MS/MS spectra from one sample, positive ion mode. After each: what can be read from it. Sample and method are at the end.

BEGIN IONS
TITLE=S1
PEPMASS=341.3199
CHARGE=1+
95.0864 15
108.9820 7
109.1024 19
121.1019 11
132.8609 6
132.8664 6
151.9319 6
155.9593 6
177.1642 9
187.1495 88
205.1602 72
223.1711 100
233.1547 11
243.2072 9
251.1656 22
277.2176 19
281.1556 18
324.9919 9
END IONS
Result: Tentative formulas, best first: C20H41N2O2+ (score 0.08, explains 27%). Small ions: 121.1019 C9H13+, 109.1024 C8H13+, 95.0864 C7H11+. Retention 10.1 min.

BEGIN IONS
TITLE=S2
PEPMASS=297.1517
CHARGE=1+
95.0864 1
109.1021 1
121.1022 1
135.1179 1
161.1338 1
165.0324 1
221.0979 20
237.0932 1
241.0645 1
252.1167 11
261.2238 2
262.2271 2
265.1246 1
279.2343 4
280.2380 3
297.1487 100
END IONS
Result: Tentative formulas, best first: C19H21O3+ (score 0.60, explains 64%). If C19H21O3+: assigned ions: 237.0932 C16H13O2+, 221.0979 C16H13O+, 135.1179 C10H15+, 121.1022 C9H13+, 109.1021 C8H13+, 95.0864 C7H11+. Retention 10.1 min.

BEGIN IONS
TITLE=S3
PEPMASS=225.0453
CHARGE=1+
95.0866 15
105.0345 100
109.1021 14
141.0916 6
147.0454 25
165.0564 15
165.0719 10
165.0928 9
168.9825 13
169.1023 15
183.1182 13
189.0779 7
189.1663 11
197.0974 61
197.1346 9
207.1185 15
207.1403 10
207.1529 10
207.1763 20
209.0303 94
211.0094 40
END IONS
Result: Losses from the precursor: C4H8 to 168.9825. Retention 10.2 min.

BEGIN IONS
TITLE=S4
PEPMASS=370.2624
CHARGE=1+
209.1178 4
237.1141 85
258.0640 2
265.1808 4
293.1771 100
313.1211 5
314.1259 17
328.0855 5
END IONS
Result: Tentative formulas, best first: C20H36NO5+ (score 0.24, explains 31%). Retention 10.2 min.

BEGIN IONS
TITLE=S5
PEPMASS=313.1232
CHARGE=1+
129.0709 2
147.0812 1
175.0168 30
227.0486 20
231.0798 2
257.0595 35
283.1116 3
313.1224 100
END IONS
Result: Tentative formulas, best first: C15H22O5P+ (score 0.38, explains 97%). Losses from the precursor: C4H8 to 257.0595. Retention 10.4 min.

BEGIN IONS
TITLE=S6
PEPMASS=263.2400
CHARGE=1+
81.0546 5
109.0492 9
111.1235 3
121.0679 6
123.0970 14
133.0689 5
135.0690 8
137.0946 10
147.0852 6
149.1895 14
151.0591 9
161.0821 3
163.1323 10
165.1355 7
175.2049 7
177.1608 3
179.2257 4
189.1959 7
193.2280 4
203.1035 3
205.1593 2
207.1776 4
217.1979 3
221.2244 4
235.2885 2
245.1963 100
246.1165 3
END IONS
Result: Composition C18H31O+; not identified further. A better scan would help confirm this. Much of the strong signal is not assigned to this ion. Retention 10.5 min.

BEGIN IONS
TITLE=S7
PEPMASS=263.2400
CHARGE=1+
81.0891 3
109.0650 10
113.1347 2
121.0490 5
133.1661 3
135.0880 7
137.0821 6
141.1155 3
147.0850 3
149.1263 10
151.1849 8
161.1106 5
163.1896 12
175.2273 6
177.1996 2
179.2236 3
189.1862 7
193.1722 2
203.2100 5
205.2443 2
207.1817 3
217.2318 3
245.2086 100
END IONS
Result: Composition C18H31O+; not identified further. A better scan would help confirm this. Much of the strong signal is not assigned to this ion. Retention 10.5 min.

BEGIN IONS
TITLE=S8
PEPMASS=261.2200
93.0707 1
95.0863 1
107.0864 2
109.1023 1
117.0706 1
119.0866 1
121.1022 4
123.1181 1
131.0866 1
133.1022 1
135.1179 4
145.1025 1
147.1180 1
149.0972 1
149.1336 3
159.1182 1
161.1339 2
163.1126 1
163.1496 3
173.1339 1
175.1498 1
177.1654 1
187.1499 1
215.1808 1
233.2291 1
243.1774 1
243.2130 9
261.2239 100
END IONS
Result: Small ions: 123.1181 C9H15+, 109.1023 C8H13+, 95.0863 C7H11+. Retention 10.7 min.

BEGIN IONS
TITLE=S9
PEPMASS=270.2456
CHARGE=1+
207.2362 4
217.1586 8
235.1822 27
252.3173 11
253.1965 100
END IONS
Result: Composition C16H32NO2+; not identified further. A better scan would help confirm this. Much of the strong signal is not assigned to this ion. Retention 10.7 min.

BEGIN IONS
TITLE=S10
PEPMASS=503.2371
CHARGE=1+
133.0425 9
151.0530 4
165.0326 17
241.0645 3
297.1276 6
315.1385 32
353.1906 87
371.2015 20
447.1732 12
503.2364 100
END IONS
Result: Tentative formulas, best first: C24H41O7P2+ (score 0.79, explains 100%). If right, neutral C24H40O7P2, [M+H]+. If C24H41O7P2+: fragments: 447.1732 C20H33O7P2+, 353.1906 C19H30O4P+, 297.1276 C15H22O4P+, 165.0326 C5H10O4P+, 151.0530 C5H12O3P+. Losses from the precursor: C4H8 to 447.1732. Retention 10.7 min.

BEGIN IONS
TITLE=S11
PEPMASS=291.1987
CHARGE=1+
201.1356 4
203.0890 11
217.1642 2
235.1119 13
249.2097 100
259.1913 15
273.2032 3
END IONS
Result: Composition C18H27O3+; not identified further. A better scan would help confirm this. Much of the strong signal is not assigned to this ion. Retention 10.9 min.

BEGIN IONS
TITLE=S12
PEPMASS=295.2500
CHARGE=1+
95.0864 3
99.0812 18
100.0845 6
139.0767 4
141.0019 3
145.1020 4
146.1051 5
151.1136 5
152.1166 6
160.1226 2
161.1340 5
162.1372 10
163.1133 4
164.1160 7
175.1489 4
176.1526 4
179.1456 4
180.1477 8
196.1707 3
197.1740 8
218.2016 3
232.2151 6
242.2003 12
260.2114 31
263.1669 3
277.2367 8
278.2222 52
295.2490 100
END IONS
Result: Tentative formulas, best first: C14H32N4NaO+ (score 0.20, explains 44%). Losses from the precursor: NH3 to 278.2222, H2O + NH3 to 260.2114. Small ions: 95.0864 C7H11+. Retention 10.9 min.

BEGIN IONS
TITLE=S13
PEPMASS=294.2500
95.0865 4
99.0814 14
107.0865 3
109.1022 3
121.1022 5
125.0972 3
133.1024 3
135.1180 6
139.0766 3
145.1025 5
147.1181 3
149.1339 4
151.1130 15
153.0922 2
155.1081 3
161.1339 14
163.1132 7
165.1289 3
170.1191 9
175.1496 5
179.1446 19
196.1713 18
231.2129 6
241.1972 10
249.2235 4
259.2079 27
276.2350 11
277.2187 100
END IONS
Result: Not annotated. Retention 10.9 min.

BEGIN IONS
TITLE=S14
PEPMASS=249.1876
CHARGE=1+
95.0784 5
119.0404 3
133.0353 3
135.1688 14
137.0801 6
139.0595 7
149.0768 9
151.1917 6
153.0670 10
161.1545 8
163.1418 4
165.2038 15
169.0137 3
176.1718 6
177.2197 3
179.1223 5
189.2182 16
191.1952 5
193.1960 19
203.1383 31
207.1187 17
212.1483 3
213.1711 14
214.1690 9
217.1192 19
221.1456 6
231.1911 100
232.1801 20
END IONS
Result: Small ions: 161.1545 C9H21O2+. Retention 11.1 min.

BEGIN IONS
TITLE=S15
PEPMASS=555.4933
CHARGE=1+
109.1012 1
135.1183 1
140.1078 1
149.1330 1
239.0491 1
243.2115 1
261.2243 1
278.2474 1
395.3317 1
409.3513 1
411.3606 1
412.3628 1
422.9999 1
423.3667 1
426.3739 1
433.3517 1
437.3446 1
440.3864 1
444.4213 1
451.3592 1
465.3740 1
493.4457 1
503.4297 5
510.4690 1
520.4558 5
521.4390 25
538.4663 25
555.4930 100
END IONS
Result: Best ion formula, uncertain: C36H63N2O2+. Another ion of the same compound would help confirm this. Retention 11.2 min.
Peak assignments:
- m/z 555.4930 C36H63N2O2+ (precursor)
- m/z 538.4663 C36H60NO2+ (loss of NH3)
- m/z 520.4558 C36H58NO+ (loss of H2O + NH3)
- m/z 423.3667 C30H47O+
- m/z 409.3513 C29H45O+

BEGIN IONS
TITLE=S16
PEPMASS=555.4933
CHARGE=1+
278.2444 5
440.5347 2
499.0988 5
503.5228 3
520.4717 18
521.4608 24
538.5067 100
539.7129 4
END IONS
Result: Best ion formula, uncertain: C36H63N2O2+. Another ion of the same compound would help confirm this. Much of the strong signal is not assigned to this ion. Retention 11.3 min.

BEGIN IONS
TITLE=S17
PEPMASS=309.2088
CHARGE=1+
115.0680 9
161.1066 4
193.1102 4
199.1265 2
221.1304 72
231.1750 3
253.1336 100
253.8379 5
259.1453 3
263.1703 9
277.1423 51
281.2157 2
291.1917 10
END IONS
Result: Composition C18H29O4+; not identified further. A better scan would help confirm this. Much of the strong signal is not assigned to this ion. Retention 11.5 min.

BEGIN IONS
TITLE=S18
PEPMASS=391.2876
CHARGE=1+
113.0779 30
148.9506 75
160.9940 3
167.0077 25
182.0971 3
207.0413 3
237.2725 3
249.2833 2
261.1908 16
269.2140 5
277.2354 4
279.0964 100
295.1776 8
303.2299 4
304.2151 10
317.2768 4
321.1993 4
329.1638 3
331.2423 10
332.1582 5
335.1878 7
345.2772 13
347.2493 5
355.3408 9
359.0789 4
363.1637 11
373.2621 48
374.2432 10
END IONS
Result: Best ion formula, uncertain: C24H39O4+. Much of the strong signal is not assigned to this ion. Retention 11.6 min.

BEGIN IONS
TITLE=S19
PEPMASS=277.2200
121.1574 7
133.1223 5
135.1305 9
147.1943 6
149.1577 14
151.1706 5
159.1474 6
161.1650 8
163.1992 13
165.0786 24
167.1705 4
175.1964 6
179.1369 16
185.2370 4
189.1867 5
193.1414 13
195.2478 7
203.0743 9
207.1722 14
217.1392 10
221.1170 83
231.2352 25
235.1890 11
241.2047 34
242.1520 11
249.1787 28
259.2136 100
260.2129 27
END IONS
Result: Best ion formula, uncertain: C18H29O2+. A better scan would help confirm this. Much of the strong signal is not assigned to this ion. Retention 11.7 min.

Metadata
Source: Mus musculus
Mass spectrometer: LTQ Orbitrap Velos
Preparation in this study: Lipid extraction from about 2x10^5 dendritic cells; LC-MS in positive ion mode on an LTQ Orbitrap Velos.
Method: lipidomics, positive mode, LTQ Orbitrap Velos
Treatment: West Nile virus wild type (WNV-NY)
Time: 24 h
Material: dendritic cells
Study: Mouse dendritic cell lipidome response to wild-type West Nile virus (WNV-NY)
Keywords: omics, proteomics, West Nile virus
Repository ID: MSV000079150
